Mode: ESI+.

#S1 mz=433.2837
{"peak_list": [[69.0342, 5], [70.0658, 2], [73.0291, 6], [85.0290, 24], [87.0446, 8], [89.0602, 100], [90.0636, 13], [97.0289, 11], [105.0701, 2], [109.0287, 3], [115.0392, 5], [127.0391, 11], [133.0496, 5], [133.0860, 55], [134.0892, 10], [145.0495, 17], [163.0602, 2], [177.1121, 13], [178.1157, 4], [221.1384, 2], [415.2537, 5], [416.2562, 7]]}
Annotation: Tentatively Nonaethylene glycol, OCCOCCOCCOCCOCCOCCOCCOCCOCCO (C18H38O10, [M+NH4]+). What was isolated is the M+1 isotope of that ion. Confidence 0.58. Observed at 2.5 min.

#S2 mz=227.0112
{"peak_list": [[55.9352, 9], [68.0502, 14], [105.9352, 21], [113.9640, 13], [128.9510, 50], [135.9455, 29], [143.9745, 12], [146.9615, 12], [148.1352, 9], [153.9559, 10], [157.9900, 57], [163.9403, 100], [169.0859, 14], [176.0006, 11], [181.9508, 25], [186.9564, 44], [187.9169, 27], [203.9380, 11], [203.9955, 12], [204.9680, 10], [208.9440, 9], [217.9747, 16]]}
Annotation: Likely inorganic or metal-containing ion. Confidence 0.80. Observed at 0.9 min.

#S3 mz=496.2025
{"peak_list": [[53.0662, 6], [66.0566, 7], [70.0658, 9], [84.0449, 8], [86.0968, 7], [100.8888, 7], [123.0445, 17, "C7H7O2+"], [134.0016, 7], [143.8199, 10], [153.0548, 13, "C8H9O3+"], [170.0576, 9], [185.0811, 100, "C9H13O4+"], [185.1014, 8], [186.0849, 15], [186.9555, 9], [216.1519, 7], [231.0755, 8], [274.7211, 9], [296.9587, 8], [343.9902, 9], [351.4056, 7], [414.6907, 11]]}
Annotation: [M+NH4]+ of C20H30O13; a weak lead is COc1cc(OC2OC(COC3OCC(O)C(O)C3O)C(O)C(O)C2O)cc(OC)c1OC or something close to it. Confidence 0.51. Observed at 2.2 min.

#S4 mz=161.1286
{"peak_list": [[57.0343, 2], [60.0452, 3], [60.0816, 75, "C3H10N+"], [70.0658, 8, "C4H8N+ (loss of C3H9NO2)"], [72.0815, 6, "C4H10N+ (loss of C3H7NO2)"], [84.0450, 3], [84.0814, 2], [85.0290, 24, "C4H5O2+ (loss of C3H12N2)"], [98.0605, 6, "C5H8NO+ (loss of C2H9NO)"], [102.0918, 26, "C5H12NO+ (loss of C2H5NO)"], [103.0394, 100], [116.0709, 3], [144.0656, 4]]}
Annotation: Tentative composition C7H17N2O2+. Confidence 0.59. Observed at 0.2 min.

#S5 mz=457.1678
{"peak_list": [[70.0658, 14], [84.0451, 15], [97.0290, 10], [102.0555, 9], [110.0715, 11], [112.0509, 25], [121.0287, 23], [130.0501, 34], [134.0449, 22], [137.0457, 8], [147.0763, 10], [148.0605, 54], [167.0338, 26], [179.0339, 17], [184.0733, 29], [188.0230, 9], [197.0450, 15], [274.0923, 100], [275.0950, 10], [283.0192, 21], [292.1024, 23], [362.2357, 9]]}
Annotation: Small ions: 148.0605 C5H10NO4+, 147.0763 C5H11N2O3+, 137.0457 C5H5N4O+, 130.0501 C5H8NO3+, 112.0509 C4H6N3O+, 110.0715 C5H8N3+, 102.0555 C4H8NO2+, 97.0290 C5H5O2+, 84.0451 C4H6NO+, 70.0658 C4H8N+. Ranked ion formulas (unconfirmed): C17H25N6O9+, score 0.22. Observed at 0.3 min.

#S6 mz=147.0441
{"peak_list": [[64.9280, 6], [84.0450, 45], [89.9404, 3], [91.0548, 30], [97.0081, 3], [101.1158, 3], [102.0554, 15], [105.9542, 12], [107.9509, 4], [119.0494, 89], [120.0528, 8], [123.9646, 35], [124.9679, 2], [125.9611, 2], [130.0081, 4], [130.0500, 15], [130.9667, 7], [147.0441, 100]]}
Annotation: Ion formula C9H7O2+; adduct and structure open. Observed at 2.4 min.

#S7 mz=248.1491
{"peak_list": [[56.0503, 36, "C3H6N+"], [58.0659, 5, "C3H8N+"], [70.0659, 6, "C4H8N+"], [74.0608, 92, "C3H8NO+"], [84.0450, 37, "C4H6NO+"], [84.0814, 28, "C5H10N+"], [85.0290, 17, "C4H5O2+"], [86.0970, 9, "C5H12N+"], [88.0399, 8, "C3H6NO2+"], [98.0605, 5, "C5H8NO+"], [103.0216, 7], [118.0866, 17, "C5H12NO2+"], [129.1024, 100], [134.0451, 5, "C4H8NO4+"], [136.0758, 12, "C8H10NO+"], [162.0222, 5], [186.1129, 5, "C9H16NO3+ (loss of C2H6O2)"], [216.1344, 18], [230.1387, 8, "C11H20NO4+ (loss of H2O)"], [231.0795, 6], [232.1184, 5, "C10H18NO5+ (loss of CH4)"], [248.1492, 12, "C11H22NO5+ (precursor)"]]}
Annotation: Tentative composition C11H22NO5+. Confidence 0.54. Observed at 0.3 min.
Chance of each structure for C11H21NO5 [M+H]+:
CC(O)C(NC(=O)CCCCCCO)C(=O)O (in silico), p=10%
other, p=90%

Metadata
Source: Homo sapiens
MS platform: Q Exactive
Study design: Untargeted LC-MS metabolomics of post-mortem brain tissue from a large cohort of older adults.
Material: brain tissue
Study: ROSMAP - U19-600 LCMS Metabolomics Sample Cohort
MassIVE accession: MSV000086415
